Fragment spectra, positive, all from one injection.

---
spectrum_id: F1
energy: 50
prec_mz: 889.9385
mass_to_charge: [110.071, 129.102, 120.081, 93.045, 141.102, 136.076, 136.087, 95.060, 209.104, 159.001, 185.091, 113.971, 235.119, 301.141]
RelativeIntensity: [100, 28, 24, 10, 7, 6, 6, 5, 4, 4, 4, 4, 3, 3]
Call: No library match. No formula scored well. By mass alone: 141.102 C7H13N2O+, 136.087 C7H10N3+, 136.076 C8H10NO+, 129.102 C6H13N2O+, 120.081 C8H10N+, 110.071 C5H8N3+, 93.045 C5H5N2+. Commonly read as 120.081 (phenylalanine immonium), 110.071 (histidine immonium), though other structures fit. The spectrum may be mixed. Retention time: 829 s.

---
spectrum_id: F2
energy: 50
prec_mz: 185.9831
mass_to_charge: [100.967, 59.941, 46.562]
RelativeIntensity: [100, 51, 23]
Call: Likely inorganic or metal-containing ion. This scan alone may not settle the call. Retention time: 830 s.

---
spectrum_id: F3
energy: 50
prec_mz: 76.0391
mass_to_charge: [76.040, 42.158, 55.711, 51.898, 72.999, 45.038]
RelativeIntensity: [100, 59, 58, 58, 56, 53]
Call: Ion formula probably C2H6NO2+. Some main peaks are unassigned, so the spectrum may be mixed. Retention time: 830 s.

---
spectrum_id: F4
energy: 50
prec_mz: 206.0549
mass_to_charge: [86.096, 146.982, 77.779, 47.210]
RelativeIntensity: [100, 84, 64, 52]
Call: [M+Na]+ of C5H14NO4P, probably Phosphocholine, C[N+](C)(C)CCOP(=O)([O-])O. Retention time: 830 s.
Possible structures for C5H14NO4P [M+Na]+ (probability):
Phosphocholine, C[N+](C)(C)CCOP(=O)([O-])O: 88%
not listed: 12%
Peak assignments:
86.096 C5H12N+
146.982 C2H5NaO4P+

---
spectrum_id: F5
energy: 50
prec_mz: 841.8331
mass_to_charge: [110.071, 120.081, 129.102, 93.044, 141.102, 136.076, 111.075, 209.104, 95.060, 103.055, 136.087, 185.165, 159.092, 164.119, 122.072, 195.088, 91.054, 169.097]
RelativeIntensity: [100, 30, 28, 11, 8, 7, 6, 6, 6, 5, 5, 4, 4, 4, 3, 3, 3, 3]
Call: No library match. No formula scored well. By mass alone: 141.102 C7H13N2O+, 136.076 C8H10NO+, 129.102 C6H13N2O+, 120.081 C8H10N+, 110.071 C5H8N3+, 95.060 C5H7N2+, 93.044 C5H5N2+. Commonly read as 120.081 (phenylalanine immonium), 110.071 (histidine immonium), though other structures fit. Retention time: 831 s.

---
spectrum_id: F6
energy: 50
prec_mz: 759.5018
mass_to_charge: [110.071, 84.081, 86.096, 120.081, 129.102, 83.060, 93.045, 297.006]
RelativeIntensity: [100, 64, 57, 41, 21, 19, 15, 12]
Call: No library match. No formula scored well. By mass alone: 129.102 C6H13N2O+, 120.081 C8H10N+, 110.071 C5H8N3+, 93.045 C5H5N2+, 86.096 C5H12N+, 84.081 C5H10N+, 83.060 C4H7N2+. Commonly read as 120.081 (phenylalanine immonium), 110.071 (histidine immonium), 86.096 (leucine or isoleucine immonium), though other structures fit. The spectrum may be mixed. Retention time: 831 s.

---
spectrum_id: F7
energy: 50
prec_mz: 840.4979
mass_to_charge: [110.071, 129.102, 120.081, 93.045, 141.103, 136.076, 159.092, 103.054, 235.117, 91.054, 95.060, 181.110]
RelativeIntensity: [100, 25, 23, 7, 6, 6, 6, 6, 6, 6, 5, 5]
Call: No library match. No formula scored well. By mass alone: 159.092 C10H11N2+, 136.076 C8H10NO+, 129.102 C6H13N2O+, 120.081 C8H10N+, 110.071 C5H8N3+, 103.054 C8H7+, 95.060 C5H7N2+, 93.045 C5H5N2+. Commonly read as 120.081 (phenylalanine immonium), 110.071 (histidine immonium), though other structures fit. The spectrum may be mixed. Retention time: 831 s.

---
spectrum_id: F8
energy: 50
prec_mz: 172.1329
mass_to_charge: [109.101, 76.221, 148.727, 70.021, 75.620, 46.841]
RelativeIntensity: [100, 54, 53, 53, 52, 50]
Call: Ion formula C9H18NO2+; adduct and structure open. This scan alone may not settle the call. Some main peaks are unassigned, so the spectrum may be mixed. Retention time: 831 s.

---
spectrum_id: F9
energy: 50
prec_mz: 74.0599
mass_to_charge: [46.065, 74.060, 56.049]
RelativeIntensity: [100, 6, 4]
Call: Tentatively Dimethylformamide, CN(C)C=O (C3H7NO, [M+H]+). The spectrum may be mixed. Retention time: 831 s.
Possible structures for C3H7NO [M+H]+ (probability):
Dimethylformamide, CN(C)C=O: 53%
N-Methylacetamide, CNC(C)=O: 13%
Aminoacetone, CC(=O)CN: 4%
Propanamide, CCC(N)=O: 3%
not listed: 27%
Peak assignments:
46.065 C2H8N+
56.049 C3H6N+
74.060 precursor

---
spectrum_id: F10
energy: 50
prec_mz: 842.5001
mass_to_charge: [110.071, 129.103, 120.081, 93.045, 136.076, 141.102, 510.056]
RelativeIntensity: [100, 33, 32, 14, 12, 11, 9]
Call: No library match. No formula scored well. By mass alone: 141.102 C7H13N2O+, 136.076 C8H10NO+, 129.103 C6H13N2O+, 120.081 C8H10N+, 110.071 C5H8N3+, 93.045 C5H5N2+. Commonly read as 120.081 (phenylalanine immonium), 110.071 (histidine immonium), though other structures fit. The spectrum may be mixed. Retention time: 831 s.

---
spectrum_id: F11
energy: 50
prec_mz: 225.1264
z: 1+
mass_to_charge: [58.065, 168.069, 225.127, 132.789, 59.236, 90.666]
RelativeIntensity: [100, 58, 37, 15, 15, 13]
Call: Ion formula C8H21N2O3S+; adduct and structure open. Class: Organic sulfonic acids and derivatives. Retention time: 832 s.
Possible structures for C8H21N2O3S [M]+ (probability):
3-aminopropyl-dimethyl-(3-sulfopropyl)azanium, C[N+](C)(CCCN)CCCS(=O)(=O)O: 30%
not listed: 70%
Peak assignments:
58.065 C3H8N+
168.069 C5H14NO3S+
225.127 precursor

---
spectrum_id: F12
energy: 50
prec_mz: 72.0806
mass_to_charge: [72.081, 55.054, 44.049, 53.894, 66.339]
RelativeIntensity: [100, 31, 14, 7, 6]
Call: Ion C4H10N+, likely [M+H]+ of C4H9N; structure open. Retention time: 832 s.
Possible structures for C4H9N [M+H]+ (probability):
Pyrrolidine, C1CCNC1: 18%
not listed: 82%
Peak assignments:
44.049 C2H6N+
55.054 C4H7+
72.081 precursor

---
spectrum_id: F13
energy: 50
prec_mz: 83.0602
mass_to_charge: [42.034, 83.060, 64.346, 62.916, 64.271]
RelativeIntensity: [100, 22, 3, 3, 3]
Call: Ion formula C4H7N2+; adduct and structure open. This scan alone may not settle the call. Retention time: 832 s.
Peak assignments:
42.034 C2H4N+
83.060 precursor

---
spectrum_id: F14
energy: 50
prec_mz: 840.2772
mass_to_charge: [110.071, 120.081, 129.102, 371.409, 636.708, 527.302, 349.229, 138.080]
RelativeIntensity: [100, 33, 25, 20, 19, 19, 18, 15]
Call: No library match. No formula scored well. By mass alone: 129.102 C6H13N2O+, 120.081 C8H10N+, 110.071 C5H8N3+. Commonly read as 120.081 (phenylalanine immonium), 110.071 (histidine immonium), though other structures fit. The spectrum may be mixed. Retention time: 832 s.

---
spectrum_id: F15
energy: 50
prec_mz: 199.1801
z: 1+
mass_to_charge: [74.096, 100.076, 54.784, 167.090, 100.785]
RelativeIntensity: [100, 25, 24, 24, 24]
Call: Ion C11H23N2O+, likely [M+H]+ of C11H22N2O; structure open. Class: Organic carbonic acids and derivatives. Retention time: 832 s.
Possible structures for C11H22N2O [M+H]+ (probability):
3-cyclohexyl-1,1-diethylurea, CCN(CC)C(=O)NC1CCCCC1: 37%
not listed: 63%
Peak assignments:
74.096 C4H12N+
100.076 C5H10NO+

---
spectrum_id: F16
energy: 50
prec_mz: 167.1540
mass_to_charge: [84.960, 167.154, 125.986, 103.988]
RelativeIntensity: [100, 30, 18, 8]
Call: Ion formula probably C10H19N2+. Some main peaks are unassigned, so the spectrum may be mixed. The spectrum may be mixed. Retention time: 832 s.

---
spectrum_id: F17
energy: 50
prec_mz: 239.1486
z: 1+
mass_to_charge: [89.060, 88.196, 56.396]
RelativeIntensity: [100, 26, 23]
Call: Ion formula C10H23O6+; adduct and structure open. This scan alone may not settle the call. Retention time: 833 s.
Possible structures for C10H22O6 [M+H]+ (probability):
pentaethylene glycol, OCCOCCOCCOCCOCCO: 42%
not listed: 58%
Peak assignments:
89.060 C4H9O2+

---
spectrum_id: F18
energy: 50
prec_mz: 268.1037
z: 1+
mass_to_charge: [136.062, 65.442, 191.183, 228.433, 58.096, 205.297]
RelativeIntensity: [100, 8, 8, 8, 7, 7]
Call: Ion formula C10H14N5O4+; adduct and structure open. This scan alone may not settle the call. Retention time: 833 s.
Possible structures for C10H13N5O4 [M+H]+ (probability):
2-(hydroxymethyl)-5-(2-imino-1H-purin-9-yl)oxolane-3,4-diol, N=c1nc2c(c[nH]1)ncn2C1OC(CO)C(O)C1O: 14%
Adenosine, Nc1ncnc2c1ncn2C1OC(CO)C(O)C1O: 5%
2-(6-aminopurin-9-yl)oxane-3,4,5-triol, Nc1ncnc2c1ncn2C1OCC(O)C(O)C1O: 4%
not listed: 77%
Peak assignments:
136.062 C5H6N5+

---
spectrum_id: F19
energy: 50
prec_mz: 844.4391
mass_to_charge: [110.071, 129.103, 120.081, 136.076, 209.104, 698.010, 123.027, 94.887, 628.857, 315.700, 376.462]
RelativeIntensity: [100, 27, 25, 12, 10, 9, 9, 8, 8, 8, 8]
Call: Ion formula probably C37H58N13O10+. This scan alone may not settle the call. Retention time: 833 s.
Peak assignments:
110.071 C5H8N3+
120.081 C8H10N+
129.103 C6H13N2O+
136.076 C8H10NO+
209.104 C9H13N4O2+

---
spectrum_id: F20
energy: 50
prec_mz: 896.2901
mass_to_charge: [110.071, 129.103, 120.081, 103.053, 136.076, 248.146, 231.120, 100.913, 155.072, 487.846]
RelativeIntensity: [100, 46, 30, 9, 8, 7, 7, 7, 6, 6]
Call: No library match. No formula scored well. By mass alone: 129.103 C6H13N2O+, 120.081 C8H10N+, 110.071 C5H8N3+. Commonly read as 120.081 (phenylalanine immonium), 110.071 (histidine immonium), though other structures fit. The spectrum may be mixed. Retention time: 833 s.

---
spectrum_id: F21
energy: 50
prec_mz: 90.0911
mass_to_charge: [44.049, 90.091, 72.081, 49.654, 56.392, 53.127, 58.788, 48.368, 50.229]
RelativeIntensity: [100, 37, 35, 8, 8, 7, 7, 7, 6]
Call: Ion C4H12NO+, likely [M+H]+ of C4H11NO; structure open. The spectrum may be mixed. Retention time: 833 s.
Possible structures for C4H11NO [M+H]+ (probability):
Dimethylethanolamine, CN(C)CCO: 40%
2-(ethylamino)ethanol, CCNCCO: 12%
3-(methylamino)propan-1-ol, CNCCCO: 4%
not listed: 44%
Peak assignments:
44.049 C2H6N+
72.081 C4H10N+
90.091 precursor

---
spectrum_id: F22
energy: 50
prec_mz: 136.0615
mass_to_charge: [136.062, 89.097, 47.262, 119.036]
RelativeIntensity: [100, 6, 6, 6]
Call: Ion formula C5H6N5+; adduct and structure open. This scan alone may not settle the call. Retention time: 834 s.

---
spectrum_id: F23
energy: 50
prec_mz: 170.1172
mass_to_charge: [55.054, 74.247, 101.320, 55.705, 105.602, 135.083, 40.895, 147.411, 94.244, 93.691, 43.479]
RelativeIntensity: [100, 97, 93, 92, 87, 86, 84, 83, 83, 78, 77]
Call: Ion formula C9H16NO2+; adduct and structure open. This scan alone may not settle the call. Some main peaks are unassigned, so the spectrum may be mixed. Retention time: 834 s.

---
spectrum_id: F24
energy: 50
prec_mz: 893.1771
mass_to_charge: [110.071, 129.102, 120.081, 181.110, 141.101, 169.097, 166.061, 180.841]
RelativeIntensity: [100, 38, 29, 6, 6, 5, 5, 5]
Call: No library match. No formula scored well. By mass alone: 169.097 C8H13N2O2+, 129.102 C6H13N2O+, 120.081 C8H10N+, 110.071 C5H8N3+. Commonly read as 120.081 (phenylalanine immonium), 110.071 (histidine immonium), though other structures fit. The spectrum may be mixed. Retention time: 834 s.

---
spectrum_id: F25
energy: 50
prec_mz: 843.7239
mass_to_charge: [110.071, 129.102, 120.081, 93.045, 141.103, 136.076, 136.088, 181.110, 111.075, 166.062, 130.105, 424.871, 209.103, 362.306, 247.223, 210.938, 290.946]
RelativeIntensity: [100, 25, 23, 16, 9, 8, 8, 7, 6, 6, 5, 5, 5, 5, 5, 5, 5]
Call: Ion formula probably C53H96NO6+. What was isolated is the M+1 isotope of that ion. The spectrum may be mixed. Retention time: 835 s.

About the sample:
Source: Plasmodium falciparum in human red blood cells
MS platform: Thermo Orbitrap Exploris 240
Time: 8 h
Strain: PfD7-GFP
Dose: 41 µM
Material: red blood cells
Health: infected
Run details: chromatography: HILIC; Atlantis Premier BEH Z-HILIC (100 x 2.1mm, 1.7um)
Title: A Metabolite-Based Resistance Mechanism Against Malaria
